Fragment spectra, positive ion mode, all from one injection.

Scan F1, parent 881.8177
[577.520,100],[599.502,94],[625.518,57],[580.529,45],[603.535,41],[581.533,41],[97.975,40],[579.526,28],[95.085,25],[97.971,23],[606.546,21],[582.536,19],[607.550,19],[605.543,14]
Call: By mass alone: 95.085 C7H11+. The spectrum may be mixed. RT = 12.9 min Energy setting: 35.

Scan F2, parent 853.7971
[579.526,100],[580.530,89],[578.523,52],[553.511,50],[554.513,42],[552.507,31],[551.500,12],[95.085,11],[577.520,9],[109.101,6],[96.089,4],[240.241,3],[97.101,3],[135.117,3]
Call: The ion is C52H105N2O6+. This ion alone may not settle the call. RT = 12.9 min Energy setting: 35.

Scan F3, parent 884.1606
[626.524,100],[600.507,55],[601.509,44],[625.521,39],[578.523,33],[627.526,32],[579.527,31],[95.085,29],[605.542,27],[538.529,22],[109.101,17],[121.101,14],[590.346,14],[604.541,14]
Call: By mass alone: 121.101 C9H13+, 109.101 C8H13+, 95.085 C7H11+. RT = 12.9 min Energy setting: 35.

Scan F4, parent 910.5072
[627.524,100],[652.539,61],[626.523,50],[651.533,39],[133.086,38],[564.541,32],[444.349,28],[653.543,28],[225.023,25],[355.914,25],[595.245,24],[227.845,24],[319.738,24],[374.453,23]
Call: No confident match or formula. RT = 12.9 min Energy setting: 35.

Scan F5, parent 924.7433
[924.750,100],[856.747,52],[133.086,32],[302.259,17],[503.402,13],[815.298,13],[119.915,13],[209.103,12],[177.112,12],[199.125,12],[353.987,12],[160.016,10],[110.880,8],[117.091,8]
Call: By mass alone: 117.091 C6H13O2+. RT = 12.9 min Energy setting: 35.

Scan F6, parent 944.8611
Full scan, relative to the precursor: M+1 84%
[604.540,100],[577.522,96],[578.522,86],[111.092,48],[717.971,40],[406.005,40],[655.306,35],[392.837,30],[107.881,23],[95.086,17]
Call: Ion formula probably C60H114NO6+. A better scan would help confirm this. RT = 12.9 min Energy setting: 35.

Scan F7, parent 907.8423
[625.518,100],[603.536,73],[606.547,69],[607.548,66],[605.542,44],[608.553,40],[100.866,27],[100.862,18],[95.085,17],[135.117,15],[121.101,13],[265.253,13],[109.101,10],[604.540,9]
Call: Ion formula probably C56H111N2O6+. This ion alone may not settle the call. The spectrum may be mixed. RT = 12.9 min Energy setting: 35.

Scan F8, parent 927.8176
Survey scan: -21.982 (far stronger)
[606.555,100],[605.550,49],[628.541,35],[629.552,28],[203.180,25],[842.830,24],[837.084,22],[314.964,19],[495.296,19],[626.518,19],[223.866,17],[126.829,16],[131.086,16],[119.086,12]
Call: Ion formula probably C59H108NO6+. The selected precursor is its M+1 isotope peak. RT = 12.9 min Energy setting: 35.

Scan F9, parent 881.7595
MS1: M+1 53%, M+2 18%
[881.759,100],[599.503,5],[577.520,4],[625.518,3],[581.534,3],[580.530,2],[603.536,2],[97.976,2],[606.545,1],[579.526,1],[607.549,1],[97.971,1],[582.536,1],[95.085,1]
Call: Ion C55H102NaO6+, likely [M+Na]+ of C55H102O6; structure open. RT = 12.9 min Energy setting: 35.
Fragment ions: m/z 881.759 C55H102NaO6+ (precursor); m/z 625.518 C39H70NaO4+; m/z 603.536 C39H71O4+; m/z 577.520 C37H69O4+; m/z 95.085 C7H11+

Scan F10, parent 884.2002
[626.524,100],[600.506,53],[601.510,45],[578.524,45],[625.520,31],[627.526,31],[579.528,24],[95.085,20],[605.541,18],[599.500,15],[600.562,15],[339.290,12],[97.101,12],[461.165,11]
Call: By mass alone: 97.101 C7H13+, 95.085 C7H11+. RT = 12.9 min Energy setting: 35.

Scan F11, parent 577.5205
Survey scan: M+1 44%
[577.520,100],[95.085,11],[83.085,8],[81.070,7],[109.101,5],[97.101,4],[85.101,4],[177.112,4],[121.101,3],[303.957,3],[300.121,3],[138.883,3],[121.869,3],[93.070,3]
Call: Ion C37H69O4+, likely [M+H-H2O]+ of C37H70O5; structure open. RT = 12.9 min Energy setting: 35.
Fragment ions: m/z 577.520 C37H69O4+ (precursor); m/z 121.101 C9H13+; m/z 109.101 C8H13+; m/z 97.101 C7H13+; m/z 95.085 C7H11+; m/z 93.070 C7H9+; m/z 85.101 C6H13+; m/z 83.085 C6H11+; m/z 81.070 C6H9+

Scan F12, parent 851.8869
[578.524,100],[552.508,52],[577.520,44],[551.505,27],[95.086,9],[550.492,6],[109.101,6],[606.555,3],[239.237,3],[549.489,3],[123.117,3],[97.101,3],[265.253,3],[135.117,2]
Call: By mass alone: 109.101 C8H13+, 95.086 C7H11+. The spectrum may be mixed. RT = 12.9 min Energy setting: 35.

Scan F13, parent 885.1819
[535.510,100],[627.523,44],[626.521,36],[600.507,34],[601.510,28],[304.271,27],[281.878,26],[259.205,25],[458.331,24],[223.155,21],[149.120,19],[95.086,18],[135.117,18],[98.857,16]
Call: By mass alone: 135.117 C10H15+, 95.086 C7H11+. RT = 12.9 min Energy setting: 35.

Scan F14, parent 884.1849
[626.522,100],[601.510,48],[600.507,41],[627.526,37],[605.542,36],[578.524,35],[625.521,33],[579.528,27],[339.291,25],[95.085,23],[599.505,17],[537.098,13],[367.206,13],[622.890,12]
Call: By mass alone: 95.085 C7H11+. RT = 12.9 min Energy setting: 35.

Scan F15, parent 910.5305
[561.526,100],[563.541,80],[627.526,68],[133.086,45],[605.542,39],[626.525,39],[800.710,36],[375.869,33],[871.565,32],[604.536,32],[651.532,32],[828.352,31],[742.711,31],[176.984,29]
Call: No annotation. RT = 12.9 min Energy setting: 35.

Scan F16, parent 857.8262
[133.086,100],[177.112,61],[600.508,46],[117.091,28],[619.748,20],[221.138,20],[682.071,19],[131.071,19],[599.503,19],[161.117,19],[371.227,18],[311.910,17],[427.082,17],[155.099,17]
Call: By mass alone: 161.117 C8H17O3+, 131.071 C6H11O3+, 117.091 C6H13O2+. RT = 12.9 min Energy setting: 35.

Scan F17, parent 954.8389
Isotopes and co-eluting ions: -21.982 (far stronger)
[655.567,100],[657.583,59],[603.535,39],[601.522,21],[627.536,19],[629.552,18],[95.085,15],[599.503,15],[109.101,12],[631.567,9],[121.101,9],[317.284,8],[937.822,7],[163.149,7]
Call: Ion formula probably C61H110NO6+. RT = 13.0 min Energy setting: 35.

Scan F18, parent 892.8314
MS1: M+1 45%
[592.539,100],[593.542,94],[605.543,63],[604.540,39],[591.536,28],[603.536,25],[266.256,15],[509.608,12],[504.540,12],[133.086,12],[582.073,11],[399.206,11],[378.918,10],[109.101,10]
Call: The ion is C56H110NO6+. A better scan would help confirm this. RT = 13.0 min Energy setting: 35.

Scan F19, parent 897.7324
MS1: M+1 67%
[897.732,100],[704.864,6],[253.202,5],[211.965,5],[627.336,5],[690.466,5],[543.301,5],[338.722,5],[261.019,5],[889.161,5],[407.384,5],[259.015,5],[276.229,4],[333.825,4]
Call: The ion is C55H102KO6+. This ion alone may not settle the call. RT = 13.0 min Energy setting: 35.

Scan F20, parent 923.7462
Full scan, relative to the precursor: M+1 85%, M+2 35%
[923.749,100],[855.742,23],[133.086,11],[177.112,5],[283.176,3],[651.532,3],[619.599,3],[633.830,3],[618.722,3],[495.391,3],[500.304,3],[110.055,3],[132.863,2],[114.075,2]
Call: Ion formula probably C57H104KO6+. RT = 13.0 min Energy setting: 35.
Fragment ions: m/z 923.749 C57H104KO6+ (precursor); m/z 855.742 C55H99O6+ loss of C2H5K; m/z 651.532 C38H76KO5+; m/z 500.304 C32H45KO2+•

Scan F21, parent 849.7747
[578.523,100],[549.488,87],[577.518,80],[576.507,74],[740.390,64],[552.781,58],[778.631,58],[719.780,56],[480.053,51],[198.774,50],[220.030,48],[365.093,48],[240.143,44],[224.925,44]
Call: The ion is C53H102NO6+. The selected precursor is its M+1 isotope peak. RT = 13.0 min Energy setting: 35.

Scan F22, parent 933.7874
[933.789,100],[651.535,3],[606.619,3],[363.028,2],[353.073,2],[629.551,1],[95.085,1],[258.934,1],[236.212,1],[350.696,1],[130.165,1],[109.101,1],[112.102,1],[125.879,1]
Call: The ion is C59H106NaO6+. This ion alone may not settle the call. The spectrum may be mixed. RT = 13.0 min Energy setting: 35.

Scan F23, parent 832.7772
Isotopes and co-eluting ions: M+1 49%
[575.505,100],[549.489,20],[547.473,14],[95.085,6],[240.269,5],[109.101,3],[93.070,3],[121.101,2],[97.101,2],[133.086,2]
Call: Ion C53H102NO5+, likely [M+NH4]+ of C53H98O5; structure open. Likely class: Glycerolipids. RT = 13.0 min Energy setting: 35.
Fragment ions: m/z 575.505 C37H67O4+; m/z 549.489 C35H65O4+; m/z 547.473 C35H63O4+; m/z 240.269 C16H34N+; m/z 95.085 C7H11+

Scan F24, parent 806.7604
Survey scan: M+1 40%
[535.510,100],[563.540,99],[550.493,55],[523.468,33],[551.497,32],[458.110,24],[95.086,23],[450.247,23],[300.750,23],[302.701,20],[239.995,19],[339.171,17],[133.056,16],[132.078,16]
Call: Ion formula probably C51H100NO5+. RT = 13.1 min Energy setting: 35.

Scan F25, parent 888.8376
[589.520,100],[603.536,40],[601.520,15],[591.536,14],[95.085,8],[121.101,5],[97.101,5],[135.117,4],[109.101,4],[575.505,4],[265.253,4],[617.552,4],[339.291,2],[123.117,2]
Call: Ion formula probably C57H110NO5+. A better scan would help confirm this. The spectrum may be mixed. RT = 13.1 min Energy setting: 35.
Fragment ions: m/z 603.536 C39H71O4+; m/z 591.536 C38H71O4+; m/z 589.520 C38H69O4+; m/z 575.505 C37H67O4+; m/z 135.117 C10H15+; m/z 121.101 C9H13+; m/z 109.101 C8H13+; m/z 97.101 C7H13+; m/z 95.085 C7H11+
Structure candidates for C57H109NO5 [M+H]+, most likely first: CCCCCCCCCCCCCC=CC(O)C(CO)NC(=O)CCCCCCCC=CCCCCCCCCCCCOC(=O)CCCCCCCCCCCCCCCCC (0.07); CCCCCCCCCCCCCC=CC(O)C(CO)NC(=O)CCCCCCCC=CCCCCCCCCCOC(=O)CCCCCCCCCCCCCCCCCCC (0.03); CCCCCCCCCCCCCC=CC(O)C(CO)NC(=O)CCCCCCCCCC=CCCCCCCOC(=O)CCCCCCCCCCCCCCCCCCCC (0.03); CCCCCCCCCCCCCC=CC(O)C(CO)NC(=O)CCCCCCCCCC=CCCCCCCCCOC(=O)CCCCCCCCCCCCCCCCCC (0.03); CCCCCCCCCCCCCC=CC(O)C(CO)NC(=O)CCCCCCCCCC=CCCCCCCCCCCCOC(=O)CCCCCCCCCCCCCCC (0.03); other (0.81)

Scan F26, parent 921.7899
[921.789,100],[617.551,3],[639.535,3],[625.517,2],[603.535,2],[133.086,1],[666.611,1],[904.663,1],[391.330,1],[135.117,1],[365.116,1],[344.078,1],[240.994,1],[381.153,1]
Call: Ion formula probably C58H106NaO6+. The spectrum may be mixed. RT = 13.1 min Energy setting: 35.
Fragment ions: m/z 921.789 C58H106NaO6+ (precursor); m/z 639.535 C42H71O4+; m/z 617.551 C40H73O4+; m/z 603.535 C39H71O4+; m/z 135.117 C10H15+

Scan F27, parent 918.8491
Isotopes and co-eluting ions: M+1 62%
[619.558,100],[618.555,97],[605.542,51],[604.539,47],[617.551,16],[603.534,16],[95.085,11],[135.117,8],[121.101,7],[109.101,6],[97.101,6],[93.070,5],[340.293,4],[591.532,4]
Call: The ion is C58H112NO6+. RT = 13.1 min Energy setting: 35.

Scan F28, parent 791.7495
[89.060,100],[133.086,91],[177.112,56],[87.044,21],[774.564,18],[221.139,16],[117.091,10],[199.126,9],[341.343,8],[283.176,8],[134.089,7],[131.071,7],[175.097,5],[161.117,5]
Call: Ion formula probably C51H99O5+. This ion alone may not settle the call. RT = 13.1 min Energy setting: 35.
Fragment ions: m/z 341.343 C22H45O2+; m/z 175.097 C8H15O4+; m/z 161.117 C8H17O3+; m/z 131.071 C6H11O3+; m/z 117.091 C6H13O2+; m/z 87.044 C4H7O2+

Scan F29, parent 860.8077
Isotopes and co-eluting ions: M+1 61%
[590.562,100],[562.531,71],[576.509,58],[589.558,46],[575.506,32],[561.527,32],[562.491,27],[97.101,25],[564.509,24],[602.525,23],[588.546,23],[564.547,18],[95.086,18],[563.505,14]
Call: Ion formula probably C55H106NO5+. RT = 13.1 min Energy setting: 35.
Fragment ions: m/z 602.525 C39H70O4+•; m/z 588.546 C39H72O3+•; m/z 576.509 C37H68O4+•; m/z 563.505 C36H67O4+; m/z 97.101 C7H13+; m/z 95.086 C7H11+

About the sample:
Organism or sample type: Homo sapiens
MS platform: Obitrap ID-X Tribrid
Study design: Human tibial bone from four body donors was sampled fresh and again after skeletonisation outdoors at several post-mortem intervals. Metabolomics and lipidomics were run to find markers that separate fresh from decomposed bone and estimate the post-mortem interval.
Material: tibial bone
Decomposition stage: Fresh
Time: 2-10 days (fresh, pre-placement)
Clinical group: deceased body donor
Method: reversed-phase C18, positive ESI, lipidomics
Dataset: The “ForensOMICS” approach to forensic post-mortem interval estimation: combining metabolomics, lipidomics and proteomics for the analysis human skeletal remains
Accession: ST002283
